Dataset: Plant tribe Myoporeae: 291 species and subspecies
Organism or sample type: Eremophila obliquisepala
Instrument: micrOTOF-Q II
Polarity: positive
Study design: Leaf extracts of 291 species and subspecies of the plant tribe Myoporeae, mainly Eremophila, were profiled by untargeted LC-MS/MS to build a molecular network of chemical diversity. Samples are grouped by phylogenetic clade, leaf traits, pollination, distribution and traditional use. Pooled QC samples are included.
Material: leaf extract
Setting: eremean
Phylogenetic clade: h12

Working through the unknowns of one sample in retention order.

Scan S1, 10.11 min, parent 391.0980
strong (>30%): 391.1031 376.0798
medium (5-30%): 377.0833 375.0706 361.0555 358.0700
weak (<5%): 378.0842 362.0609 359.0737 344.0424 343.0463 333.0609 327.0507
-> Reads as metal adduct ion.

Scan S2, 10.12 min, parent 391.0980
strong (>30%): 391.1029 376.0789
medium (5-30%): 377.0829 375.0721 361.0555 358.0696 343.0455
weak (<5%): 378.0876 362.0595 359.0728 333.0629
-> Reads as metal adduct ion.

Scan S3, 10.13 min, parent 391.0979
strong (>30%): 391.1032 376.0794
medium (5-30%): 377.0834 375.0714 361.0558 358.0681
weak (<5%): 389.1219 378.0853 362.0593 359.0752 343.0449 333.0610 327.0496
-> Reads as metal adduct ion.

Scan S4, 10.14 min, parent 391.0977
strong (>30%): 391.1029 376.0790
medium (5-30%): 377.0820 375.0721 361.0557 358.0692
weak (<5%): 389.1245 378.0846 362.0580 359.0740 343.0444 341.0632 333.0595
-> Reads as metal adduct ion.

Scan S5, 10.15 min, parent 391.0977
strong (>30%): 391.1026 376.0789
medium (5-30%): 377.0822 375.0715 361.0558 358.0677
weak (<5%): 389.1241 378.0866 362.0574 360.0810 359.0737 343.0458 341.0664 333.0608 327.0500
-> Reads as metal adduct ion.

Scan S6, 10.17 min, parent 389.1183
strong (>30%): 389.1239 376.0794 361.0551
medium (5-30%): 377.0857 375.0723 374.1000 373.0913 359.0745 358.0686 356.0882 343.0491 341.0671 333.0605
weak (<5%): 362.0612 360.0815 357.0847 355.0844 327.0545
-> Ion formula probably C20H21O8+. Some main peaks are unassigned, so the spectrum may be mixed.

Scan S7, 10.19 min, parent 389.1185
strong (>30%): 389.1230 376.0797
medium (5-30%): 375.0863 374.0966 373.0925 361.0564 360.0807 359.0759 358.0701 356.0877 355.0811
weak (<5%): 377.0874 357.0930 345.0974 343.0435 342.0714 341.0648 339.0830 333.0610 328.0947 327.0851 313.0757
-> Ion formula probably C20H21O8+.
Annotated peaks: 327.0851 C18H15O6+ loss of C2H6O2 | 333.0610 C16H13O8+ loss of C4H8 | 341.0648 C18H13O7+ loss of C2H8O | 355.0811 C19H15O7+ loss of CH6O | 359.0759 C18H15O8+ loss of C2H6 | 373.0925 C19H17O8+ loss of CH4 | 389.1230 C20H21O8+ (precursor)

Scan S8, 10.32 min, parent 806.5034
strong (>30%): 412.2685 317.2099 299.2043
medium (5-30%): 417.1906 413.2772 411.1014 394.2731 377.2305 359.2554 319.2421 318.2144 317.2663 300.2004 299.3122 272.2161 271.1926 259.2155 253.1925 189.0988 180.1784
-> Ion formula probably C44H72NO12+.
Annotated peaks: 253.1925 C19H25+ | 317.2099 C20H29O3+ | 317.2663 C18H37O4+ | 319.2421 C24H31+ | 359.2554 C23H35O3+ | 394.2731 C26H36NO2+ | 412.2685 C22H38NO6+ | 417.1906 C23H29O7+

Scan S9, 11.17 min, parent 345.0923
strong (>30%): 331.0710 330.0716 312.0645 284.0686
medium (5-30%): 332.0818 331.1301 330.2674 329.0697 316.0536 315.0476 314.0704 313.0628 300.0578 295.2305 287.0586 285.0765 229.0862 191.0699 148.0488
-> [M+H]+ of C18H16O7; probably Eupatorin, COc1ccc(-c2cc(=O)c3c(O)c(OC)c(OC)cc3o2)cc1O or a near isomer.
Candidates for C18H16O7 [M+H]+, with the chance of each: Cirsilineol, COc1cc(-c2cc(=O)c3c(O)c(OC)c(OC)cc3o2)ccc1O: 0.30 | Eupatorin, COc1ccc(-c2cc(=O)c3c(O)c(OC)c(OC)cc3o2)cc1O: 0.21 | not listed: 0.49
Annotated peaks: 191.0699 C11H11O3+ | 229.0862 C14H13O3+ | 285.0765 C16H13O5+ loss of C2H4O2 | 315.0476 C16H11O7+ loss of C2H6

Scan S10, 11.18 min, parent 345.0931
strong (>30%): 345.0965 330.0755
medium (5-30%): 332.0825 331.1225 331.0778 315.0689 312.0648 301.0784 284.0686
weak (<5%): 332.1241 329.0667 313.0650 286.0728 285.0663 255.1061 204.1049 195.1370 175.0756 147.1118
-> Ion formula probably C18H17O7+. This scan alone may not settle the call.
Annotated peaks: 175.0756 C11H11O2+ | 329.0667 C17H13O7+ loss of CH4 | 345.0965 C18H17O7+ (precursor)

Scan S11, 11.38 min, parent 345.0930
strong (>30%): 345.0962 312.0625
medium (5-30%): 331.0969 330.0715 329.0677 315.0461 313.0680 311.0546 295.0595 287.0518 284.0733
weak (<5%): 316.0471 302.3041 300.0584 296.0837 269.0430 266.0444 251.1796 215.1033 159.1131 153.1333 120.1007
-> Ion formula probably C18H17O7+.
Annotated peaks: 269.0430 C15H9O5+ loss of C3H8O2 | 287.0518 C15H11O6+ loss of C3H6O | 295.0595 C17H11O5+ loss of CH6O2 | 311.0546 C17H11O6+ loss of CH6O | 315.0461 C16H11O7+ loss of C2H6 | 329.0677 C17H13O7+ loss of CH4 | 345.0962 C18H17O7+ (precursor)

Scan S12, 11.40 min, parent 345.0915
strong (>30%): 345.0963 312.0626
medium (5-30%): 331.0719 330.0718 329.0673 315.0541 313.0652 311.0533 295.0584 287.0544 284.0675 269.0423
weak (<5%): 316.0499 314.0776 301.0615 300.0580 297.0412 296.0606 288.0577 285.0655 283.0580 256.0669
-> Ion formula probably C18H17O7+.
Annotated peaks: 269.0423 C15H9O5+ loss of C3H8O2 | 283.0580 C16H11O5+ loss of C2H6O2 | 287.0544 C15H11O6+ loss of C3H6O | 295.0584 C17H11O5+ loss of CH6O2 | 311.0533 C17H11O6+ loss of CH6O | 329.0673 C17H13O7+ loss of CH4 | 345.0963 C18H17O7+ (precursor)

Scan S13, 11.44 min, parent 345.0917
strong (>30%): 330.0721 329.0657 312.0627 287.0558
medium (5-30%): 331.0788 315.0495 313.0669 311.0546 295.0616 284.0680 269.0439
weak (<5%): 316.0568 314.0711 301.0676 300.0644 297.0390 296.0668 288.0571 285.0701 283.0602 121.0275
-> Ion formula probably C18H17O7+.
Annotated peaks: 269.0439 C15H9O5+ loss of C3H8O2 | 287.0558 C15H11O6+ loss of C3H6O | 295.0616 C17H11O5+ loss of CH6O2 | 311.0546 C17H11O6+ loss of CH6O | 315.0495 C16H11O7+ loss of C2H6 | 329.0657 C17H13O7+ loss of CH4 | 331.0788 C17H15O7+ loss of CH2

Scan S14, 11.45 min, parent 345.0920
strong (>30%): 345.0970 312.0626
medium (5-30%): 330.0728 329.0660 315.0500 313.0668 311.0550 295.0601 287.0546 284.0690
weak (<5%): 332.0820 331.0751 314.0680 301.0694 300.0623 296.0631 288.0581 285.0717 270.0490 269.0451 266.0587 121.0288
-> Ion formula probably C18H17O7+.
Annotated peaks: 269.0451 C15H9O5+ loss of C3H8O2 | 287.0546 C15H11O6+ loss of C3H6O | 295.0601 C17H11O5+ loss of CH6O2 | 311.0550 C17H11O6+ loss of CH6O | 315.0500 C16H11O7+ loss of C2H6 | 329.0660 C17H13O7+ loss of CH4 | 345.0970 C18H17O7+ (precursor)

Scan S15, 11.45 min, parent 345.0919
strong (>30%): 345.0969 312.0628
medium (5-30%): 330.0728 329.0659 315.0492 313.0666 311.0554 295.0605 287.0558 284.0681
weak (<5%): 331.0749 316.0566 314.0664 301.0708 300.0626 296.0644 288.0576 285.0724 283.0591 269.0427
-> Ion formula probably C18H17O7+.
Annotated peaks: 269.0427 C15H9O5+ loss of C3H8O2 | 287.0558 C15H11O6+ loss of C3H6O | 295.0605 C17H11O5+ loss of CH6O2 | 311.0554 C17H11O6+ loss of CH6O | 315.0492 C16H11O7+ loss of C2H6 | 329.0659 C17H13O7+ loss of CH4 | 345.0969 C18H17O7+ (precursor)

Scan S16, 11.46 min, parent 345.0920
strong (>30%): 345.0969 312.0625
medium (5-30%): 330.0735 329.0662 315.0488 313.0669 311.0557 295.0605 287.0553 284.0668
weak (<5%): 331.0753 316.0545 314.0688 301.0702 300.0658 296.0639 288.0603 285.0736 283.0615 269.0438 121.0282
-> Ion formula probably C18H17O7+.
Annotated peaks: 269.0438 C15H9O5+ loss of C3H8O2 | 287.0553 C15H11O6+ loss of C3H6O | 295.0605 C17H11O5+ loss of CH6O2 | 311.0557 C17H11O6+ loss of CH6O | 315.0488 C16H11O7+ loss of C2H6 | 329.0662 C17H13O7+ loss of CH4 | 345.0969 C18H17O7+ (precursor)

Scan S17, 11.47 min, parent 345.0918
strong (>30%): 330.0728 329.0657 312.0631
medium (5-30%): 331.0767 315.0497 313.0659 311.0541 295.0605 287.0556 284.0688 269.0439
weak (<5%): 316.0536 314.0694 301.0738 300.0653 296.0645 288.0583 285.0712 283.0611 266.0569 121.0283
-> Ion formula probably C18H17O7+.
Annotated peaks: 269.0439 C15H9O5+ loss of C3H8O2 | 287.0556 C15H11O6+ loss of C3H6O | 295.0605 C17H11O5+ loss of CH6O2 | 311.0541 C17H11O6+ loss of CH6O | 315.0497 C16H11O7+ loss of C2H6 | 329.0657 C17H13O7+ loss of CH4

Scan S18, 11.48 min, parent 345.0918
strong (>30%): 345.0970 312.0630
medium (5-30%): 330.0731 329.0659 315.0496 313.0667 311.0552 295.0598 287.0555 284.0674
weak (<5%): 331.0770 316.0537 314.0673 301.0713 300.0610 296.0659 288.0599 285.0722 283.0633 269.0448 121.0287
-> Ion formula probably C18H17O7+.
Annotated peaks: 269.0448 C15H9O5+ loss of C3H8O2 | 287.0555 C15H11O6+ loss of C3H6O | 295.0598 C17H11O5+ loss of CH6O2 | 311.0552 C17H11O6+ loss of CH6O | 315.0496 C16H11O7+ loss of C2H6 | 329.0659 C17H13O7+ loss of CH4 | 345.0970 C18H17O7+ (precursor)

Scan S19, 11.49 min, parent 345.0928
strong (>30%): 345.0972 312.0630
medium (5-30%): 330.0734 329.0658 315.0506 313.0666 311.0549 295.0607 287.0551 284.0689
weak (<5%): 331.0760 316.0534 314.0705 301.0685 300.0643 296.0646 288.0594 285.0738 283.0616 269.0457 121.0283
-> Ion formula probably C18H17O7+.
Annotated peaks: 269.0457 C15H9O5+ loss of C3H8O2 | 287.0551 C15H11O6+ loss of C3H6O | 295.0607 C17H11O5+ loss of CH6O2 | 311.0549 C17H11O6+ loss of CH6O | 315.0506 C16H11O7+ loss of C2H6 | 329.0658 C17H13O7+ loss of CH4 | 345.0972 C18H17O7+ (precursor)

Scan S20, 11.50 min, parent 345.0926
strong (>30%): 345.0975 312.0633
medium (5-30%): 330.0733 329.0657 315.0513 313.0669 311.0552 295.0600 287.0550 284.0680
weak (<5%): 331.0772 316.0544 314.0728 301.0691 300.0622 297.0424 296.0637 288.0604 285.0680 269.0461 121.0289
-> Ion formula probably C18H17O7+.
Annotated peaks: 269.0461 C15H9O5+ loss of C3H8O2 | 287.0550 C15H11O6+ loss of C3H6O | 295.0600 C17H11O5+ loss of CH6O2 | 311.0552 C17H11O6+ loss of CH6O | 315.0513 C16H11O7+ loss of C2H6 | 329.0657 C17H13O7+ loss of CH4 | 345.0975 C18H17O7+ (precursor)

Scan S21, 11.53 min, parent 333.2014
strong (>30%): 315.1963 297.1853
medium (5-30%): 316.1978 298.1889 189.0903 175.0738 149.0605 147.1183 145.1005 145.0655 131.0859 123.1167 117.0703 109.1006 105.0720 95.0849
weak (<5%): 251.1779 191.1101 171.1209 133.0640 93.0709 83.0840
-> Reads as metal adduct ion.

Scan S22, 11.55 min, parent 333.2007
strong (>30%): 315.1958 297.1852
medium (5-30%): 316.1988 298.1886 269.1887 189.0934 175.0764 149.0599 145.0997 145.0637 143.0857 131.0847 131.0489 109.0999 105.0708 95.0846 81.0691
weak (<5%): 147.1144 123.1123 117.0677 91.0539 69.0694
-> Reads as metal adduct ion.
